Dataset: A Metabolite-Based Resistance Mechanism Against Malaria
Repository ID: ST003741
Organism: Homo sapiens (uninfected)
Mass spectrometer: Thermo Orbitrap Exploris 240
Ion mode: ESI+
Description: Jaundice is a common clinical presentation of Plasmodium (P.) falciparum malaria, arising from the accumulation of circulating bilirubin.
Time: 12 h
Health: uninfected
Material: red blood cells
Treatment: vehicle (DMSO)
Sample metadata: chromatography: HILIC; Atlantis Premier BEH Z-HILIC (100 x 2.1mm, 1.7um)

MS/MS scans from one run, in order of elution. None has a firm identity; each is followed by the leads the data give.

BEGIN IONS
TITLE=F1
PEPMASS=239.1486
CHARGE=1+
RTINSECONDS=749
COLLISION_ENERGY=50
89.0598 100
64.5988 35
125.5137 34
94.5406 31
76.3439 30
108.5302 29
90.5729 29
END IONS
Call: Ion formula C10H23O6+; adduct and structure open. A better scan would help confirm this. Much of the strong signal is not assigned to this ion.

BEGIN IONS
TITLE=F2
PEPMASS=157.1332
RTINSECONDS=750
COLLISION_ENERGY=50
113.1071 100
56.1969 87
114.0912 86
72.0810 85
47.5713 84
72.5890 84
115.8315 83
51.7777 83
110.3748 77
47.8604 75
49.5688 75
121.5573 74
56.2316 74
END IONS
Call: C8H17N2O+; most likely C8H16N2O as [M+H]+. No structure assigned. Much of the strong signal is not assigned to this ion.

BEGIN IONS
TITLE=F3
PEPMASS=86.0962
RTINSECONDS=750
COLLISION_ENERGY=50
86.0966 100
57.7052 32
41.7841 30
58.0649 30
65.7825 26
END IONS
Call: Ion formula C5H12N+; adduct and structure open. A better scan would help confirm this.

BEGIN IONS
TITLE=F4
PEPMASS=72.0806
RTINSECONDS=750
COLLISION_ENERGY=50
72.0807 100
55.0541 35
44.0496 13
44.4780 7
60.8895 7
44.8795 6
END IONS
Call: C4H10N+; most likely C4H9N as [M+H]+. No structure assigned.
Peaks: 72.0807: C4H10N+ precursor; 55.0541: C4H7+ loss of NH3; 44.0496: C2H6N+ loss of C2H4
Possible structures for C4H9N [M+H]+ (probability): Pyrrolidine, C1CCNC1 (18%); not listed (82%)

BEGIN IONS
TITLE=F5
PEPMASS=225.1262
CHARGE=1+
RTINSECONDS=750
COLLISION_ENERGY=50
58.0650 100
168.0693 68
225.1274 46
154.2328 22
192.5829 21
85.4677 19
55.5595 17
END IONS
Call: Ion formula C8H21N2O3S+; adduct and structure open. Class: Organic sulfonic acids and derivatives.
Peaks: 225.1274: C8H21N2O3S+ precursor; 168.0693: C5H14NO3S+ loss of C3H7N; 58.0650: C3H8N+
Possible structures for C8H21N2O3S [M]+ (probability): 3-aminopropyl-dimethyl-(3-sulfopropyl)azanium, C[N+](C)(CCCN)CCCS(=O)(=O)O (30%); not listed (70%)

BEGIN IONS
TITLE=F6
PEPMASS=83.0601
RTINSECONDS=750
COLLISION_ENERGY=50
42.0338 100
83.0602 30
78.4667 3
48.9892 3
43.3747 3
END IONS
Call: Ion formula C4H7N2+; adduct and structure open. A better scan would help confirm this.
Peaks: 83.0602: C4H7N2+ precursor; 42.0338: C2H4N+ loss of C2H3N

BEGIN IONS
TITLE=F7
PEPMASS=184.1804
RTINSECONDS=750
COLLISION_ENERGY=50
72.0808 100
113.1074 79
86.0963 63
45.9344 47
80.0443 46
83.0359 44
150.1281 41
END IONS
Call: Ion formula probably C10H22N3+.
Peaks: 113.1074: C6H13N2+ loss of C4H9N; 86.0963: C5H12N+ loss of C5H10N2; 72.0808: C4H10N+
Possible structures for C10H21N3 [M+H]+ (probability): CC(C)CNCC(=N)N1CC(C)C1 (11%); not listed (89%)

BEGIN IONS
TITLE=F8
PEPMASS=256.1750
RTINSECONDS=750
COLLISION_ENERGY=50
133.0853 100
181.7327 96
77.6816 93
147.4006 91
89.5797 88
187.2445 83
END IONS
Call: Ion formula C10H26NO6+; adduct and structure open. Another ion of the same compound would help confirm this. Much of the strong signal is not assigned to this ion.

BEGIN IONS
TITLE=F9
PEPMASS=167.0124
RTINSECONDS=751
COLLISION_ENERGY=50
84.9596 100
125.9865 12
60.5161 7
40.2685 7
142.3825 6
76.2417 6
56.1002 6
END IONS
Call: Reads as inorganic or metal-containing ion. A better scan would help confirm this.

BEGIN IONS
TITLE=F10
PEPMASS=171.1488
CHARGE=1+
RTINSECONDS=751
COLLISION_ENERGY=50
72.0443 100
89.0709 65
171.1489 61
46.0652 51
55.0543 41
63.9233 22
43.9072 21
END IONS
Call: Likely 3-Cyclohexyl-1,1-dimethylurea, CN(C)C(=O)NC1CCCCC1 (C9H18N2O, [M+H]+).
Peaks: 171.1489: C9H19N2O+ precursor; 89.0709: C3H9N2O+ loss of C6H10; 72.0443: C3H6NO+ loss of C6H13N; 55.0543: C4H7+; 46.0652: C2H8N+
Possible structures for C9H18N2O [M+H]+ (probability): 3-Cyclohexyl-1,1-dimethylurea, CN(C)C(=O)NC1CCCCC1 (90%); not listed (10%)

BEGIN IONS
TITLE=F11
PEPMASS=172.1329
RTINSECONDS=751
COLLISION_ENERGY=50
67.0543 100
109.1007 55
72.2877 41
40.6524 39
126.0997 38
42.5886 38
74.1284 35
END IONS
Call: Ion formula C9H18NO2+; adduct and structure open. Much of the strong signal is not assigned to this ion.

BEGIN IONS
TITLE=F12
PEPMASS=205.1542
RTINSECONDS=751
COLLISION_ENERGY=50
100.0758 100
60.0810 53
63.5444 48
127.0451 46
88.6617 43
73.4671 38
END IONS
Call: Ion formula probably C9H21N2O3+. Much of the strong signal is not assigned to this ion.

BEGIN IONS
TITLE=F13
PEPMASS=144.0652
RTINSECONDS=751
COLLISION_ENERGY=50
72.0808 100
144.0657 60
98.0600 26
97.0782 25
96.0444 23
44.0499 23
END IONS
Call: C6H10NO3+; most likely C6H9NO3 as [M+H]+. No structure assigned. The spectrum may be mixed.
Peaks: 144.0657: C6H10NO3+ precursor; 98.0600: C5H8NO+ loss of CH2O2; 96.0444: C5H6NO+ loss of CH4O2; 72.0808: C4H10N+ loss of C2O3; 44.0499: C2H6N+
Possible structures for C6H9NO3 [M+H]+ (probability): Trimethadione, CN1C(=O)OC(C)(C)C1=O (35%); not listed (65%)

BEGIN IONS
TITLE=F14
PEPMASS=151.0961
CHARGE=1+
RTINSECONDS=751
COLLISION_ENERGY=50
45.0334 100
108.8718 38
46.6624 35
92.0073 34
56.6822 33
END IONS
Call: C6H15O4+; most likely C6H14O4 as [M+H]+. No structure assigned. Much of the strong signal is not assigned to this ion.

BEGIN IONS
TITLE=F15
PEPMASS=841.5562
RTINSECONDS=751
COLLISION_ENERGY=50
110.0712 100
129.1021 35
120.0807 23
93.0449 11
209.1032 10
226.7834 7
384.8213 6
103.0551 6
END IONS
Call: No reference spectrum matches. Formula: undetermined. Small ions: 129.1021 C6H13N2O+, 120.0807 C8H10N+, 110.0712 C5H8N3+, 93.0449 C5H5N2+. Often a marker: 120.0807 (phenylalanine immonium), 110.0712 (histidine immonium); isomers are possible. The spectrum may be mixed.

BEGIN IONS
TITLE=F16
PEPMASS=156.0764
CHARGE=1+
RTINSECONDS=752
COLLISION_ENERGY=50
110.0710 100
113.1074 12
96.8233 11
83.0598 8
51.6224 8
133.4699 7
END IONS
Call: Likely histidine, NC(Cc1c[nH]cn1)C(=O)O (C6H9N3O2, [M+H]+). Class: Carboxylic acids and derivatives.
Peaks: 110.0710: C5H8N3+ histidine immonium; 83.0598: C4H7N2+ loss of C2H3NO2
Possible structures for C6H9N3O2 [M+H]+ (probability): histidine, NC(Cc1c[nH]cn1)C(=O)O (86%); not listed (14%)

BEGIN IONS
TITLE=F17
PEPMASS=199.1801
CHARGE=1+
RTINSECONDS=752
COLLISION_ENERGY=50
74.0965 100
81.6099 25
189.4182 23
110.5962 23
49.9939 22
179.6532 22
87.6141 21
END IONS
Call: Ion formula C11H23N2O+; adduct and structure open. A better scan would help confirm this. Much of the strong signal is not assigned to this ion.

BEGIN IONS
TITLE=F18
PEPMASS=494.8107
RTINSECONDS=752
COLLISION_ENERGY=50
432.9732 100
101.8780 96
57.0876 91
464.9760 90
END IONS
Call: Reads as inorganic or metal-containing ion.

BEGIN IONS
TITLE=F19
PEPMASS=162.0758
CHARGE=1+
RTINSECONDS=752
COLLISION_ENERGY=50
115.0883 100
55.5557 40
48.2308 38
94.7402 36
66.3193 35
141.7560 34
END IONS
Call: Ion formula probably C6H12NO4+. A better scan would help confirm this. Much of the strong signal is not assigned to this ion. The spectrum may be mixed.
